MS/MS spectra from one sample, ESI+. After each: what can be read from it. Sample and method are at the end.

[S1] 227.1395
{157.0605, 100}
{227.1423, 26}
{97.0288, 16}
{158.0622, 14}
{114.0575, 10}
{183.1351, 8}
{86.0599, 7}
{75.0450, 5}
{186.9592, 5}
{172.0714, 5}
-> [M+H]+ of C11H18N2O3; best candidate, uncertain: pentobarbital, CCCC(C)C1(CC)C(=O)NC(=O)NC1=O. Class: Azolidines. A better scan would help confirm this. Estimated probability 0.69. Eluted at 3.0 min.
Possible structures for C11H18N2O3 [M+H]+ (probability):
pentobarbital, CCCC(C)C1(CC)C(=O)NC(=O)NC1=O 0.69
not listed 0.31
Annotated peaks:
157.0605 C6H9N2O3+ (C5H10 lost)
97.0288 C5H5O2+
86.0599 C4H8NO+

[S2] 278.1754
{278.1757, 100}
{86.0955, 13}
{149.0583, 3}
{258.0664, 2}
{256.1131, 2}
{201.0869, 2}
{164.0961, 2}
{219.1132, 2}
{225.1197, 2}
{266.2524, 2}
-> Best ion formula, uncertain: C16H24NO3+. Eluted at 3.0 min.

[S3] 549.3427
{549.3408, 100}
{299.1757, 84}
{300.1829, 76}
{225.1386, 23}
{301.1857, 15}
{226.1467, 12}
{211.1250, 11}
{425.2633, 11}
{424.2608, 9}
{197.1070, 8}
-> C32H45N4O4+; most likely C32H44N4O4 as [M+H]+. No structure assigned. Class: Tetrapyrroles and derivatives. A better scan would help confirm this. Estimated probability 0.87. Eluted at 3.1 min.
Annotated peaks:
549.3408 C32H45N4O4+ (precursor)
424.2608 C30H34NO+
300.1829 C18H24N2O2+•
299.1757 C18H23N2O2+
226.1467 C15H18N2+•
225.1386 C15H17N2+
197.1070 C13H13N2+

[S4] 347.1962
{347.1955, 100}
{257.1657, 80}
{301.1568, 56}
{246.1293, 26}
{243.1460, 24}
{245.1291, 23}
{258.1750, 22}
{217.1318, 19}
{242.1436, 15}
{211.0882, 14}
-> Best ion formula, uncertain: C19H27N2O4+. A better scan would help confirm this. Eluted at 3.1 min.

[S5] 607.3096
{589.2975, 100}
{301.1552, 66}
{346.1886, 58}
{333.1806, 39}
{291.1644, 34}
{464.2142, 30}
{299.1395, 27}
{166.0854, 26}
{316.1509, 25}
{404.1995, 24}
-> Best ion formula, uncertain: C33H43N4O7+. A better scan would help confirm this. Estimated probability 0.81. Eluted at 3.1 min.
Annotated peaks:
589.2975 C33H41N4O6+ (H2O lost)
464.2142 C26H30N3O5+
346.1886 C22H24N3O+
333.1806 C18H25N2O4+
301.1552 C17H21N2O3+
299.1395 C17H19N2O3+
291.1644 C11H23N4O5+
166.0854 C9H12NO2+

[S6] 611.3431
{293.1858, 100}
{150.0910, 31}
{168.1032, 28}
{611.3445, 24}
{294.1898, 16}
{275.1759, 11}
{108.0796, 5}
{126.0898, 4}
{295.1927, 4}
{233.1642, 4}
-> Best ion formula, uncertain: C33H47N4O7+. Estimated probability 0.82. Eluted at 3.2 min.
Annotated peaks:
611.3445 C33H47N4O7+ (precursor)
293.1858 C16H25N2O3+
275.1759 C16H23N2O2+
233.1642 C14H21N2O+
150.0910 C9H12NO+
108.0796 C7H10N+

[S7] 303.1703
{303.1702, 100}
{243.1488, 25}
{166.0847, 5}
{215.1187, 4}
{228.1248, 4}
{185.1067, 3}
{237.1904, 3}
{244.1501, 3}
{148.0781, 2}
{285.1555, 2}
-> C17H23N2O3+; most likely C17H22N2O3 as [M+H]+. No structure assigned. Estimated probability 0.78. Eluted at 3.2 min.
Annotated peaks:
303.1702 C17H23N2O3+ (precursor)
243.1488 C15H19N2O+ (C2H4O2 lost)
228.1248 C14H16N2O+•
185.1067 C12H13N2+

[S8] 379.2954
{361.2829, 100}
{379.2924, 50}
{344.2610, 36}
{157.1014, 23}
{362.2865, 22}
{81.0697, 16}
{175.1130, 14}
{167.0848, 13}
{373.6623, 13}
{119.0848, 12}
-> Best ion formula, uncertain: C22H39N2O3+. Estimated probability 0.80. Eluted at 3.2 min.
Annotated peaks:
379.2924 C22H39N2O3+ (precursor)
361.2829 C22H37N2O2+ (H2O lost)
167.0848 C13H11+
157.1014 C12H13+
119.0848 C9H11+
81.0697 C6H9+

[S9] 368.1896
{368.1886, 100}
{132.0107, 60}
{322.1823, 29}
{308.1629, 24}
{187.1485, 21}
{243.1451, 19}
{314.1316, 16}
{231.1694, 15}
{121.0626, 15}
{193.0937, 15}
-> Best ion formula, uncertain: C19H30NO4S+. Eluted at 3.3 min.

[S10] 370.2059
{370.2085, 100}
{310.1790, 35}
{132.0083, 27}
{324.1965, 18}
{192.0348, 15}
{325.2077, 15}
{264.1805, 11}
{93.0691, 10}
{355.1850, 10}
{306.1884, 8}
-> Mass differences fit CH2O2 + H2O to 306.1884. Small ions: 93.0691 C7H9+. Eluted at 3.5 min.

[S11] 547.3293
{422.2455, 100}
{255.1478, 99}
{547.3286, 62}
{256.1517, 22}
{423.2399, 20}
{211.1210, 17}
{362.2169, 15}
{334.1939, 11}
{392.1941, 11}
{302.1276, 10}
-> C32H43N4O4+; most likely C32H42N4O4 as [M+H]+. No structure assigned. A better scan would help confirm this. Estimated probability 0.71. Eluted at 3.5 min.
Annotated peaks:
547.3286 C32H43N4O4+ (precursor)
422.2455 C30H32NO+
392.1941 C23H26N3O3+
362.2169 C20H30N2O4+•
302.1276 C19H16N3O+
255.1478 C16H19N2O+

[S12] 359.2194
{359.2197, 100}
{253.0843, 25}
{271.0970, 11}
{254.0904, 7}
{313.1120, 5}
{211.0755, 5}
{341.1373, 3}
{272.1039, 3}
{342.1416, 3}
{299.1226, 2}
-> Best ion formula, uncertain: C20H32NaO4+. Eluted at 3.5 min.

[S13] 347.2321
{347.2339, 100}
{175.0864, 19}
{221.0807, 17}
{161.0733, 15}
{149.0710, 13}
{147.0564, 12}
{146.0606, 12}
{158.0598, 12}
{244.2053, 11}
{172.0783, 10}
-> Best ion formula, uncertain: C20H31N2O3+. Eluted at 3.6 min.

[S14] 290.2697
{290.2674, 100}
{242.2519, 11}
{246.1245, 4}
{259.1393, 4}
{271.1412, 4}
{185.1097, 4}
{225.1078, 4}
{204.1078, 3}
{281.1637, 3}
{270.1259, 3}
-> Best ion formula, uncertain: C16H36NO3+. A better scan would help confirm this. Eluted at 3.6 min.

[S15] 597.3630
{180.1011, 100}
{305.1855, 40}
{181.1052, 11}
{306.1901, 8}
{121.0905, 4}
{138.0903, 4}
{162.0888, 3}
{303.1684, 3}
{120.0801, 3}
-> Likely Stercobilinogen, CCC1C(=O)NC(Cc2[nH]c(Cc3[nH]c(CC4NC(=O)C(C)C4CC)c(C)c3CCC(=O)O)c(CCC(=O)O)c2C)C1C (C33H48N4O6, [M+H]+). Class: Tetrapyrroles and derivatives. Estimated probability 0.72. Eluted at 3.6 min.
Possible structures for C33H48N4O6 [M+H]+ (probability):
Stercobilinogen, CCC1C(=O)NC(Cc2[nH]c(Cc3[nH]c(CC4NC(=O)C(C)C4CC)c(C)c3CCC(=O)O)c(CCC(=O)O)c2C)C1C 0.72
not listed 0.28
Annotated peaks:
305.1855 C17H25N2O3+
180.1011 C10H14NO2+

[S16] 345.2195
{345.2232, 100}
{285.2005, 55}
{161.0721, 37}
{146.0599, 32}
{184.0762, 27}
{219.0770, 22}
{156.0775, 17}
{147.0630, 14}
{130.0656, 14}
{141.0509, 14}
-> Small ions: 130.0656 C9H8N+. Eluted at 3.6 min.

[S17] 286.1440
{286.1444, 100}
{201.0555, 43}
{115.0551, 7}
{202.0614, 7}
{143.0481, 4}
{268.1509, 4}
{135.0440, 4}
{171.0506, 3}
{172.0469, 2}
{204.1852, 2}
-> Ion formula C17H20NO3+; adduct and structure open. Eluted at 3.8 min.

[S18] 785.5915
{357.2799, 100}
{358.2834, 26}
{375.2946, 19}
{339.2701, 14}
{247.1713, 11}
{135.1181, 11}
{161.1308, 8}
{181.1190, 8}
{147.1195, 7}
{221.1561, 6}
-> Ion formula C48H81O8+; adduct and structure open. Eluted at 3.9 min.

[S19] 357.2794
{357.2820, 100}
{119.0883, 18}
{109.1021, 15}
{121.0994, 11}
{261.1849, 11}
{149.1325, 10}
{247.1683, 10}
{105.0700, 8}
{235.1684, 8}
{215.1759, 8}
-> Small ions: 149.1325 C11H17+, 105.0700 C8H9+. Eluted at 3.9 min.

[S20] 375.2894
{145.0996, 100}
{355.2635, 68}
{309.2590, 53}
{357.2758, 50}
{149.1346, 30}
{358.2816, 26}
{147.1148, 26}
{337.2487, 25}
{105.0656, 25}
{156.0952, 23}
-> Ion formula C24H39O3+; adduct and structure open. Much of the strong signal is not assigned to this ion. Eluted at 3.9 min.

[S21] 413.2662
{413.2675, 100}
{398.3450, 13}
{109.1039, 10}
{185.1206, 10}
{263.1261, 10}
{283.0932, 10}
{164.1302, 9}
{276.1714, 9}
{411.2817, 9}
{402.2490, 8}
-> Best ion formula, uncertain: C24H38NaO4+. A better scan would help confirm this. Eluted at 3.9 min.

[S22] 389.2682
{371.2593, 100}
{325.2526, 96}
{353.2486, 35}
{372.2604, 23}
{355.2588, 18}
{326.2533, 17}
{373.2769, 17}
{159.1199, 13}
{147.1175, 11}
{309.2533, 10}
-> Ion formula C24H37O4+; adduct and structure open. A better scan would help confirm this. Eluted at 4.0 min.

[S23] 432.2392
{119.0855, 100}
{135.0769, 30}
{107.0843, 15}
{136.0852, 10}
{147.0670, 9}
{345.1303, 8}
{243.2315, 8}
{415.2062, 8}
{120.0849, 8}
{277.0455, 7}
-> Best ion formula, uncertain: C24H34NO6+. Estimated probability 0.55. Eluted at 4.0 min.
Annotated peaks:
345.1303 C19H21O6+ (C5H13N lost)
119.0855 C9H11+
107.0843 C8H11+

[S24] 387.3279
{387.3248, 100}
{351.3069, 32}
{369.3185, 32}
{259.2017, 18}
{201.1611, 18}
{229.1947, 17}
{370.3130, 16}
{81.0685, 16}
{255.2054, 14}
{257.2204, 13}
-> Best ion formula, uncertain: C26H43O2+. A better scan would help confirm this. Eluted at 4.1 min.

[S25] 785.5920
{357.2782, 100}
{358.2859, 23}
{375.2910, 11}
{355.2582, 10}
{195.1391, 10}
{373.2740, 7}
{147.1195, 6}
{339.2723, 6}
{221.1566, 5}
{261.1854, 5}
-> Ion formula C48H81O8+; adduct and structure open. A better scan would help confirm this. Estimated probability 0.96. Eluted at 4.3 min.
Annotated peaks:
373.2740 C24H37O3+
358.2859 C24H38O2+•
357.2782 C24H37O2+
261.1854 C17H25O2+

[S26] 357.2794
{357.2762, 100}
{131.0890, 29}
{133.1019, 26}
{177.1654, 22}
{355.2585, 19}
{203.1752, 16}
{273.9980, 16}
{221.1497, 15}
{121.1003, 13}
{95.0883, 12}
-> Ion formula C24H37O2+; adduct and structure open. A better scan would help confirm this. Eluted at 4.3 min.

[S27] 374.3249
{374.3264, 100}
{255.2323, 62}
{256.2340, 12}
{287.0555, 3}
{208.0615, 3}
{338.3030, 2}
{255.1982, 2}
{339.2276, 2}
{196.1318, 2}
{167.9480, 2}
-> Best ion formula, uncertain: C21H44NO4+. A better scan would help confirm this. Estimated probability 0.88. Eluted at 4.5 min.
Annotated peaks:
374.3264 C21H44NO4+ (precursor)
255.2323 C16H31O2+

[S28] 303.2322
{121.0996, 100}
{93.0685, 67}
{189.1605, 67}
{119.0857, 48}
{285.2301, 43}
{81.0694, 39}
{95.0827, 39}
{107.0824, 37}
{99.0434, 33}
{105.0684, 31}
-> Ion formula C20H31O2+; adduct and structure open. Much of the strong signal is not assigned to this ion. Eluted at 4.7 min.

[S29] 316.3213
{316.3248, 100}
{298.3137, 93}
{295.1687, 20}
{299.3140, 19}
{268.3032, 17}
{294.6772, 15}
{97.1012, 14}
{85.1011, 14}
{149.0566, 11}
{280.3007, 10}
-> Small ions: 97.1012 C7H13+, 85.1011 C6H13+. Eluted at 4.9 min.

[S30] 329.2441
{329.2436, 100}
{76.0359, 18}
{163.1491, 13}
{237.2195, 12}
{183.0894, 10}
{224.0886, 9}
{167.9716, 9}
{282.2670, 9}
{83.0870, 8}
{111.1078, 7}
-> Unknown. Eluted at 4.9 min.

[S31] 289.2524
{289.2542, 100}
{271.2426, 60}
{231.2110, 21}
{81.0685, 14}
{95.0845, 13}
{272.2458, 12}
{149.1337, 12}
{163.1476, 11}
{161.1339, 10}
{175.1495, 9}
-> Candidate ion formulas, none certain: C20H33O+ 0.94. If C20H33O+: main product ions: 271.2426 C20H31+, 231.2110 C17H27+, 163.1476 C12H19+, 95.0845 C7H11+. Eluted at 4.9 min.

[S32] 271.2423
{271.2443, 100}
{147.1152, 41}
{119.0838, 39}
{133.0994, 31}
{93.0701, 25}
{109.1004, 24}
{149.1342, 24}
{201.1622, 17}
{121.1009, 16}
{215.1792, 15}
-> Mass differences fit C4H8 to 215.1792. Small ions: 121.1009 C9H13+, 109.1004 C8H13+, 93.0701 C7H9+. Eluted at 4.9 min.

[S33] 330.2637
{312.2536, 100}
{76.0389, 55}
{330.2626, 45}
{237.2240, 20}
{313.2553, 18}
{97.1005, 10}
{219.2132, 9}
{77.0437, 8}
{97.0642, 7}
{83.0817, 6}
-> C18H36NO4+; most likely C18H35NO4 as [M+H]+. No structure assigned. A better scan would help confirm this. Estimated probability 0.73. Eluted at 5.0 min.
Annotated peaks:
330.2626 C18H36NO4+ (precursor)
312.2536 C18H34NO3+ (H2O lost)
97.1005 C7H13+
97.0642 C6H9O+
76.0389 C2H6NO2+

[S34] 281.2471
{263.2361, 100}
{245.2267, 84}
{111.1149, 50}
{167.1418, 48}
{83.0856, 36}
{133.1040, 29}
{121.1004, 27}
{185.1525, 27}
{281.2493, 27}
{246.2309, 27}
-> Ion formula C18H33O2+; adduct and structure open. Much of the strong signal is not assigned to this ion. Eluted at 5.0 min.

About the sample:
Sample origin: Homo sapiens
Instrument: maXis
Material: feces
Method: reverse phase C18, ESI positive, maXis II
Clinical group: liver cirrhosis
Extract: methanol-water (1:1)
Project: twin study
Keywords: fecal, NAFLD, twins
Repository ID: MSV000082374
